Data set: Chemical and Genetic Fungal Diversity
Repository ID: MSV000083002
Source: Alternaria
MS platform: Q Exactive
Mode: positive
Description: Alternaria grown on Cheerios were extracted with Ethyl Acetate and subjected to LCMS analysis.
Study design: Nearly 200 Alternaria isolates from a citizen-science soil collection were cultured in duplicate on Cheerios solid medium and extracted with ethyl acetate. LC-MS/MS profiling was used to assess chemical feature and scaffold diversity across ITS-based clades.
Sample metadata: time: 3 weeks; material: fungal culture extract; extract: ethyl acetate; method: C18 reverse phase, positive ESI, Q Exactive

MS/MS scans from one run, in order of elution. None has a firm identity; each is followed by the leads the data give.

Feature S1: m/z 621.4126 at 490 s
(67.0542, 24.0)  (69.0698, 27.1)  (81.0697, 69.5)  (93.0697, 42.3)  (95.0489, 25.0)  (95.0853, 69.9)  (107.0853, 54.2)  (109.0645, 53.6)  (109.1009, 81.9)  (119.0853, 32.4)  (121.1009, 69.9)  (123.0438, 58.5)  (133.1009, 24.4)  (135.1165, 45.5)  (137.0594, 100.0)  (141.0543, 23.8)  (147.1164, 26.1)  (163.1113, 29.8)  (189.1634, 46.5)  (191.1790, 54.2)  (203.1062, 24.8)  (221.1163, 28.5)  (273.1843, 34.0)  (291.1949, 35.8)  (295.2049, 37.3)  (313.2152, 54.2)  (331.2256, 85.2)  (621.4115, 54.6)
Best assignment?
Tentative composition C39H57O6+.
Peaks:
621.4115: C39H57O6+ precursor
331.2256: C21H31O3+
313.2152: C21H29O2+
295.2049: C21H27O+
291.1949: C18H27O3+
273.1843: C18H25O2+
221.1163: C13H17O3+
203.1062: C13H15O2+
191.1790: C14H23+
189.1634: C14H21+
163.1113: C11H15O+
141.0543: C7H9O3+
137.0594: C8H9O2+
135.1165: C10H15+
123.0438: C7H7O2+
119.0853: C9H11+
109.1009: C8H13+
109.0645: C7H9O+
107.0853: C8H11+
95.0853: C7H11+
95.0489: C6H7O+
93.0697: C7H9+
81.0697: C6H9+
69.0698: C5H9+
67.0542: C5H7+

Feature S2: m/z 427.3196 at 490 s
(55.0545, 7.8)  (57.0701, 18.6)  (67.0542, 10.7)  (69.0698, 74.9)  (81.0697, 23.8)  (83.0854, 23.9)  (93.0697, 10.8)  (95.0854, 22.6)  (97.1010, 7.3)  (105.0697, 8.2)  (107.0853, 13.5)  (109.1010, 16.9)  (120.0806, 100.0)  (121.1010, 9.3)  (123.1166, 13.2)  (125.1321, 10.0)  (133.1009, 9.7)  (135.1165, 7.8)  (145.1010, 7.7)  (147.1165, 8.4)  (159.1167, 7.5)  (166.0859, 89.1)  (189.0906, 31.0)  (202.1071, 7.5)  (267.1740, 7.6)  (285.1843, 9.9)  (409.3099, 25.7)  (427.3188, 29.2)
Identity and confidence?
Precursor loses H2O to 409.3099. By mass alone: 159.1167 C12H15+, 145.1010 C11H13+, 135.1165 C10H15+, 125.1321 C9H17+, 123.1166 C9H15+, 120.0806 C8H10N+, 109.1010 C8H13+, 107.0853 C8H11+, 105.0697 C8H9+, 97.1010 C7H13+, 95.0854 C7H11+, 93.0697 C7H9+, 83.0854 C6H11+, 81.0697 C6H9+, 69.0698 C5H9+, 67.0542 C5H7+, 57.0701 C4H9+, 55.0545 C4H7+. Possible markers: 120.0806 (phenylalanine immonium).

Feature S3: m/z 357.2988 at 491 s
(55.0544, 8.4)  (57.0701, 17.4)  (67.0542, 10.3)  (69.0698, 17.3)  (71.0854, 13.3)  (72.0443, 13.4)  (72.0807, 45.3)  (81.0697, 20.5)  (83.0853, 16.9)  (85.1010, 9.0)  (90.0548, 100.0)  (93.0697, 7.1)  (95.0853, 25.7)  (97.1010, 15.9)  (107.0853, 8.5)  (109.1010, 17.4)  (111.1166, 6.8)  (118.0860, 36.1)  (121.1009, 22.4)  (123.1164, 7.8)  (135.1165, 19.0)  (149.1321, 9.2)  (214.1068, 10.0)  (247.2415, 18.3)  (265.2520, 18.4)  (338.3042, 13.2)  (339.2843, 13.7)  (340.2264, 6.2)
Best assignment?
Ion formula C21H41O4+; adduct and structure open. Likely class: Glycerolipids.
Peaks:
265.2520: C18H33O+ (loss of C3H8O3)
247.2415: C18H31+
149.1321: C11H17+
135.1165: C10H15+
123.1164: C9H15+
111.1166: C8H15+
109.1010: C8H13+
107.0853: C8H11+
97.1010: C7H13+
95.0853: C7H11+
93.0697: C7H9+
85.1010: C6H13+
83.0853: C6H11+
81.0697: C6H9+
71.0854: C5H11+
69.0698: C5H9+
67.0542: C5H7+
57.0701: C4H9+
55.0544: C4H7+

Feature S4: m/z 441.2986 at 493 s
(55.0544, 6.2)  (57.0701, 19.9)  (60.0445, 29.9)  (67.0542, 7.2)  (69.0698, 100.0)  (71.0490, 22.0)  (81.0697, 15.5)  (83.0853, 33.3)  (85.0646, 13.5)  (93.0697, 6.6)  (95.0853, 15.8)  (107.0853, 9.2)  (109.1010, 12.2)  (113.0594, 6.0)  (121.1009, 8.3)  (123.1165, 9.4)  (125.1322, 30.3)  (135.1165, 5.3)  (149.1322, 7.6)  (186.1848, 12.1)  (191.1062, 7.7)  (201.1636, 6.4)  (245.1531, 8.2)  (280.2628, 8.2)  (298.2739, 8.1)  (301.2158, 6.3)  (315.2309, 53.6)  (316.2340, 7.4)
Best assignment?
Ion C28H41O4+, likely [M+H]+ of C28H40O4; structure open.
Chance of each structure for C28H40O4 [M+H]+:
Jiangxienone, CC(C)C(C)C=CC(C)C1CCC2C(=CC(=O)OC3(C)CCC=CC3=O)C(=O)CCC21C 16%
none of these 84%
Peaks:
315.2309: C21H31O2+
301.2158: C20H29O2+
245.1531: C16H21O2+
201.1636: C15H21+
191.1062: C12H15O2+
149.1322: C11H17+
135.1165: C10H15+
125.1322: C9H17+
123.1165: C9H15+
113.0594: C6H9O2+
109.1010: C8H13+
107.0853: C8H11+
95.0853: C7H11+
93.0697: C7H9+
85.0646: C5H9O+
83.0853: C6H11+
81.0697: C6H9+
71.0490: C4H7O+
69.0698: C5H9+
67.0542: C5H7+
57.0701: C4H9+
55.0544: C4H7+

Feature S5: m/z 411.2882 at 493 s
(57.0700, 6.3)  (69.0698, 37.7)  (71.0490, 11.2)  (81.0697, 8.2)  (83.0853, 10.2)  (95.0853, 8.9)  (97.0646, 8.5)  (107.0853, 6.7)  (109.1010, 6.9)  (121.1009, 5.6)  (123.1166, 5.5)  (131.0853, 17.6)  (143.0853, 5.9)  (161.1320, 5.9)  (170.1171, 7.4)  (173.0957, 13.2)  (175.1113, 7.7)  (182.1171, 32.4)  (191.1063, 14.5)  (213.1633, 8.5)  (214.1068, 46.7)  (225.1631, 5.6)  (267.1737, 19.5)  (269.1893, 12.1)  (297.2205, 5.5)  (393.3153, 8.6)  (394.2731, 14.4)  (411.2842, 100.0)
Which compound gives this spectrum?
By mass alone: 170.1171 C9H16NO2+, 161.1320 C12H17+, 143.0853 C11H11+, 131.0853 C10H11+, 123.1166 C9H15+, 109.1010 C8H13+, 107.0853 C8H11+, 97.0646 C6H9O+, 95.0853 C7H11+, 83.0853 C6H11+, 81.0697 C6H9+, 71.0490 C4H7O+, 69.0698 C5H9+, 57.0700 C4H9+.

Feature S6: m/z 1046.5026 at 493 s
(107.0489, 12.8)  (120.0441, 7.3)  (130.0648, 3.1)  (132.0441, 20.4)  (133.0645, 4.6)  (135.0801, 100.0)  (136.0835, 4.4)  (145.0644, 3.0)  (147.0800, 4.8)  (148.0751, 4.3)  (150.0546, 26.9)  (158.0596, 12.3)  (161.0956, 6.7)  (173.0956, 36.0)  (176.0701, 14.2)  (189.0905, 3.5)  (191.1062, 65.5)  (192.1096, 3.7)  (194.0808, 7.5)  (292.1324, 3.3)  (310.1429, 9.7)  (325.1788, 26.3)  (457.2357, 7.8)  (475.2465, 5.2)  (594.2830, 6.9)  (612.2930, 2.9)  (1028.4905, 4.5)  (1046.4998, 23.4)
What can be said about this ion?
Ion C64H72NO12+, likely [M+H]+ of C64H71NO12; structure open.
Chance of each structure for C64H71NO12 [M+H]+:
CC(C)(c1ccc(OCC(O)CNc2ccccc2C(=O)O)cc1)c1ccc(OCC(O)COc2ccc(C(C)(C)c3ccc(OCC(O)COc4ccc(C(C)(C)c5ccc(OCC6CO6)cc5)cc4)cc3)cc2)cc1 (in silico) 20%
none of these 80%
Peaks:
1046.4998: C64H72NO12+ precursor
1028.4905: C64H70NO11+ (loss of H2O)
594.2830: C37H40NO6+
475.2465: C30H35O5+
457.2357: C30H33O4+
325.1788: C21H25O3+
310.1429: C19H20NO3+
194.0808: C10H12NO3+
191.1062: C12H15O2+
176.0701: C10H10NO2+
173.0956: C12H13O+
161.0956: C11H13O+
158.0596: C10H8NO+
150.0546: C8H8NO2+
148.0751: C9H10NO+
147.0800: C10H11O+
135.0801: C9H11O+
133.0645: C9H9O+
132.0441: C8H6NO+
120.0441: C7H6NO+
107.0489: C7H7O+

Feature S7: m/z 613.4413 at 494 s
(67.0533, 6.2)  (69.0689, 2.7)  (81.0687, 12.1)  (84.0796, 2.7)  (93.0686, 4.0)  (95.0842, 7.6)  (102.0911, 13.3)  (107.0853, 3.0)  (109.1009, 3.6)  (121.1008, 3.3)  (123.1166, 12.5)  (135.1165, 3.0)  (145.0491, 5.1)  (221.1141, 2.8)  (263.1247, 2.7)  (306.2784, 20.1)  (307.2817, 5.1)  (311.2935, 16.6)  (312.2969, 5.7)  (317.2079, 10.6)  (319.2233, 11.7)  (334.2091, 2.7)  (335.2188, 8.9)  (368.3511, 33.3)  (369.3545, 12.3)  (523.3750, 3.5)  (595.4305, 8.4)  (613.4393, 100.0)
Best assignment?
Precursor loses H2O to 595.4305. By mass alone: 145.0491 C6H9O4+, 135.1165 C10H15+, 123.1166 C9H15+, 109.1009 C8H13+, 107.0853 C8H11+, 102.0911 C5H12NO+.

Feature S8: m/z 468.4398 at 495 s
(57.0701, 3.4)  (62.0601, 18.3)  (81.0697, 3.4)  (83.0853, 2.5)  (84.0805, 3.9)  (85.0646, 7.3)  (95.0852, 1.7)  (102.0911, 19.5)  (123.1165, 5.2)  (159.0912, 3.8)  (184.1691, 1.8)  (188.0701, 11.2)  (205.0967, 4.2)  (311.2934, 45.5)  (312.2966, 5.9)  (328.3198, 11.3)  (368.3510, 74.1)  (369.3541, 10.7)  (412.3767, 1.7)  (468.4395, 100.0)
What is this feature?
Likely CCCCCCCCCCCCCCCCCC(=O)OCCN1C(C)(C)CC(O)CC1(C)C or a close isomer (C29H57NO3, [M+H]+).
Chance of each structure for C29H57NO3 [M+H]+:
CCCCCCCCCCCCCCCCCC(=O)OCCN1C(C)(C)CC(O)CC1(C)C 70%
none of these 30%
Peaks:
468.4395: C29H58NO3+ precursor
368.3510: C23H46NO2+
328.3198: C20H42NO2+
311.2934: C20H39O2+
123.1165: C9H15+
102.0911: C5H12NO+
85.0646: C5H9O+
84.0805: C5H10N+
81.0697: C6H9+
62.0601: C2H8NO+
57.0701: C4H9+

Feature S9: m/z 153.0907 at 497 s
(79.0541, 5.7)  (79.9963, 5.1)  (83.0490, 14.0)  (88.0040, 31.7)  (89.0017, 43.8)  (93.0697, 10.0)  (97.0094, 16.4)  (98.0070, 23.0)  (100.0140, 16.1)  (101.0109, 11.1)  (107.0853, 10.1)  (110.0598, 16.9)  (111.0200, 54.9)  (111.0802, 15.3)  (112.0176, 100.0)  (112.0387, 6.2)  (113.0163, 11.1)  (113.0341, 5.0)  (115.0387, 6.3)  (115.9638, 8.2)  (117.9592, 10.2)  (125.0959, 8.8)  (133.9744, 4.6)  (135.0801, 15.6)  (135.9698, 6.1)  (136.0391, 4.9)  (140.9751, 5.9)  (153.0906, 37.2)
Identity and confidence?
Ion formula C9H13O2+; adduct and structure open. A better scan would help confirm this. Much of the strong signal is not assigned to this ion.

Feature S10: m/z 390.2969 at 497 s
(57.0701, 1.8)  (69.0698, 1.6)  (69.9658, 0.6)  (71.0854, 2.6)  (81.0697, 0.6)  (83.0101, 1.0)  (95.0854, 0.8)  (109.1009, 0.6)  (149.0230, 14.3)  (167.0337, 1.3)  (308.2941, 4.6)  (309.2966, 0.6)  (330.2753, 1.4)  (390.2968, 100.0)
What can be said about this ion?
Tentative composition C22H41NNaO3+.

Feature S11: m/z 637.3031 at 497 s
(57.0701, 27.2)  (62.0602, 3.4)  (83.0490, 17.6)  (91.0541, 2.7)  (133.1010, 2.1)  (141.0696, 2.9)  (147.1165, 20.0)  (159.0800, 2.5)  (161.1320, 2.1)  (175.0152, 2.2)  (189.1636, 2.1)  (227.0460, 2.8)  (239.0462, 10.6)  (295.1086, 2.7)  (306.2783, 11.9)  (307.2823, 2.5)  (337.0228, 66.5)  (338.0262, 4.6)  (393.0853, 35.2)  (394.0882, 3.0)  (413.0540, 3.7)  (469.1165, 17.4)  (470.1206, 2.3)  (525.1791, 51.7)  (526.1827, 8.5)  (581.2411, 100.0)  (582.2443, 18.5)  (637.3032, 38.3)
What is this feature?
Tentative composition C33H51O8P2+.
Chance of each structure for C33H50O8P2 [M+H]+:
CC(C)(C)c1ccc(OP2(=O)OCC3(CO2)COP(=O)(Oc2ccc(C(C)(C)C)cc2C(C)(C)C)OC3)c(C(C)(C)C)c1 47%
none of these 53%
Peaks:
637.3032: C33H51O8P2+ precursor
581.2411: C29H43O8P2+ (loss of C4H8)
525.1791: C25H35O8P2+
469.1165: C21H27O8P2+
393.0853: C15H23O8P2+
337.0228: C11H15O8P2+
239.0462: C11H12O4P+
83.0490: C5H7O+
57.0701: C4H9+

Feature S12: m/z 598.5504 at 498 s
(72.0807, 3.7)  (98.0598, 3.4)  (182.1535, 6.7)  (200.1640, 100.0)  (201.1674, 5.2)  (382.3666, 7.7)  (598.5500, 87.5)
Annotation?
Tentative composition C35H72N3O4+.
Peaks:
598.5500: C35H72N3O4+ precursor
382.3666: C24H48NO2+
200.1640: C11H22NO2+
182.1535: C11H20NO+

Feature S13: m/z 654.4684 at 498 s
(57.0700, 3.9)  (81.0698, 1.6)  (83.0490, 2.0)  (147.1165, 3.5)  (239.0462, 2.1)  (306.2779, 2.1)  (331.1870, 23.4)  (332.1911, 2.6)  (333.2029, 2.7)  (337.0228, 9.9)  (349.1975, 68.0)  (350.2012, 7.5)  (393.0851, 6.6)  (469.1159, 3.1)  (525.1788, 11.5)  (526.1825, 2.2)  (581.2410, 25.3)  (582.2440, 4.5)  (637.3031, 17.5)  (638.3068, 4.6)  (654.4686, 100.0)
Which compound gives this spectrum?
By mass alone: 57.0700 C4H9+.

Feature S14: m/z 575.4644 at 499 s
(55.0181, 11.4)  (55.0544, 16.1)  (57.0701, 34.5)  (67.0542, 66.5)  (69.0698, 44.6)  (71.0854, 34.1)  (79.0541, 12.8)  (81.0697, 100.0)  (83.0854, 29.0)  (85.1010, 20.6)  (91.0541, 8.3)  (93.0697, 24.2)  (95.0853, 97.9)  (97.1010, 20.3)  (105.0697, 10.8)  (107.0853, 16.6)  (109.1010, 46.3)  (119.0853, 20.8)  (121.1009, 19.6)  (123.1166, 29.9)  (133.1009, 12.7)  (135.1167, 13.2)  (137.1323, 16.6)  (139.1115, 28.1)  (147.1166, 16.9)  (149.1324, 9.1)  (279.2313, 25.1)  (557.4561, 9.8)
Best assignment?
Tentative composition C36H63O5+.
Peaks:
557.4561: C36H61O4+ (loss of H2O)
279.2313: C18H31O2+
149.1324: C11H17+
139.1115: C9H15O+
137.1323: C10H17+
135.1167: C10H15+
123.1166: C9H15+
119.0853: C9H11+
109.1010: C8H13+
107.0853: C8H11+
105.0697: C8H9+
97.1010: C7H13+
95.0853: C7H11+
93.0697: C7H9+
91.0541: C7H7+
85.1010: C6H13+
83.0854: C6H11+
81.0697: C6H9+
79.0541: C6H7+
71.0854: C5H11+
69.0698: C5H9+
67.0542: C5H7+
57.0701: C4H9+
55.0544: C4H7+
55.0181: C3H3O+

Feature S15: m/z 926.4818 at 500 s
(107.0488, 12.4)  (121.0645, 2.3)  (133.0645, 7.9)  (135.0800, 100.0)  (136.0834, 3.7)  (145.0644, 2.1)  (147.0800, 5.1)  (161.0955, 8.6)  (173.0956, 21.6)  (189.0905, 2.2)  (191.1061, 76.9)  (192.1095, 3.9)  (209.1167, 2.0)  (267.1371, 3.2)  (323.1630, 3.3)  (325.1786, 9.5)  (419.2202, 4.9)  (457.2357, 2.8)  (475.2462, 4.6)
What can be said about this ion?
Tentatively CC(C)(c1ccc(OCC(O)COc2ccc(C(C)(C)c3ccc(OCC4CO4)cc3)cc2)cc1)c1ccc(OCC(O)COc2ccc(C(C)(C)c3ccc(OCC4CO4)cc3)cc2)cc1 (C57H64O10, [M+NH4]+). Likely class: Benzene and substituted derivatives.
Chance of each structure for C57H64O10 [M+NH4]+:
CC(C)(c1ccc(OCC(O)COc2ccc(C(C)(C)c3ccc(OCC4CO4)cc3)cc2)cc1)c1ccc(OCC(O)COc2ccc(C(C)(C)c3ccc(OCC4CO4)cc3)cc2)cc1 65%
none of these 35%
Peaks:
475.2462: C30H35O5+
419.2202: C27H31O4+
325.1786: C21H25O3+
191.1061: C12H15O2+
173.0956: C12H13O+
161.0955: C11H13O+
147.0800: C10H11O+
135.0800: C9H11O+
133.0645: C9H9O+
107.0488: C7H7O+

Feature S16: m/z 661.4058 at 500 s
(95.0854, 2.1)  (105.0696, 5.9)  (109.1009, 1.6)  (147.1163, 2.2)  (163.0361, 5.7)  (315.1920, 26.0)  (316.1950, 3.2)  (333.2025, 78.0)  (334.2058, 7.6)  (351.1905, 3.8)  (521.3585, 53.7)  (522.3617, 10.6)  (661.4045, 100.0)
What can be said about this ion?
Ion C39H58NaO7+, likely [M+Na]+ of C39H58O7; structure open.
Peaks:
661.4045: C39H58NaO7+ precursor
521.3585: C32H50NaO4+
333.2025: C18H30NaO4+
315.1920: C18H28NaO3+
163.0361: C7H8NaO3+
105.0696: C8H9+

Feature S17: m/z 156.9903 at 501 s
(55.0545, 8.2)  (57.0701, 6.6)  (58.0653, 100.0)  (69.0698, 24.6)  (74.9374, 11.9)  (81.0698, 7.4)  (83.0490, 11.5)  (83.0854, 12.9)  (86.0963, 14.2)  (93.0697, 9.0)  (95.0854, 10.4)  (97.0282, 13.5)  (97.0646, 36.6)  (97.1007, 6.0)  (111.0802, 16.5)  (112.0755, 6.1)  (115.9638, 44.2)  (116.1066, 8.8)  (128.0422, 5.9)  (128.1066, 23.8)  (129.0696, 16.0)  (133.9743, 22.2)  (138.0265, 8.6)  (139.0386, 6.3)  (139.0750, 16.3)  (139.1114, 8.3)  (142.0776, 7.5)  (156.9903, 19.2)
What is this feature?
Unknown.

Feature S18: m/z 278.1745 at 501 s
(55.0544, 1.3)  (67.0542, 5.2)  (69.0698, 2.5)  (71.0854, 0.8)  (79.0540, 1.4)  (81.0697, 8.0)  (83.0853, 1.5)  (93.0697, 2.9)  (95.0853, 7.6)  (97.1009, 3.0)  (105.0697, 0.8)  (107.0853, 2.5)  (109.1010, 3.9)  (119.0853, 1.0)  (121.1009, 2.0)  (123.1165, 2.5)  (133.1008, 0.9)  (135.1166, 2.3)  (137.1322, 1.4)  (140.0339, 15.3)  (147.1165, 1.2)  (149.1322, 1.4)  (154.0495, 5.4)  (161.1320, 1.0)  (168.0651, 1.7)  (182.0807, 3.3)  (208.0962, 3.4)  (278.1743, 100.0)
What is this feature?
Ion C16H24NO3+, likely [M+H]+ of C16H23NO3; structure open.
Chance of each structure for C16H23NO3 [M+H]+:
Cordypyridone B, C=CC1(C)CC(C)CC(C)C1c1c(O)ccn(O)c1=O 33%
CC1CC(C)C2c3c(ccn(O)c3=O)OC(C)C2(C)C1 16%
C=CCC1CC(C)CC(C)C1c1c(O)ccn(O)c1=O 12%
Hypocrellutin A, CC1CC(C)C2c3c(ccn(O)c3=O)OC(C)(C1)C2C 10%
none of these 29%
Peaks:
278.1743: C16H24NO3+ precursor
208.0962: C11H14NO3+ (loss of C5H10)
182.0807: C9H12NO3+ (loss of C7H12)
168.0651: C8H10NO3+
161.1320: C12H17+
154.0495: C7H8NO3+
149.1322: C11H17+
140.0339: C6H6NO3+
137.1322: C10H17+
135.1166: C10H15+
123.1165: C9H15+
119.0853: C9H11+
109.1010: C8H13+
107.0853: C8H11+
105.0697: C8H9+
97.1009: C7H13+
95.0853: C7H11+
93.0697: C7H9+
83.0853: C6H11+
81.0697: C6H9+
79.0540: C6H7+
71.0854: C5H11+
69.0698: C5H9+
67.0542: C5H7+
55.0544: C4H7+

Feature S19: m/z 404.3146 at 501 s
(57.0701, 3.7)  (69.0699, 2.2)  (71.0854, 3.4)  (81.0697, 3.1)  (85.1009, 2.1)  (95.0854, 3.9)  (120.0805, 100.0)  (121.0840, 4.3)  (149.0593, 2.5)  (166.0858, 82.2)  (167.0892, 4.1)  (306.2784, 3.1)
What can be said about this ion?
Likely Phe-C16:0, CCCCCCCCCCCCCCCC(=O)NC(Cc1ccccc1)C(=O)O or a close isomer (C25H41NO3, [M+H]+).
Chance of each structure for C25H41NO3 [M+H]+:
Phe-C16:0, CCCCCCCCCCCCCCCC(=O)NC(Cc1ccccc1)C(=O)O 82%
none of these 18%
Peaks:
166.0858: C9H12NO2+
120.0805: C8H10N+
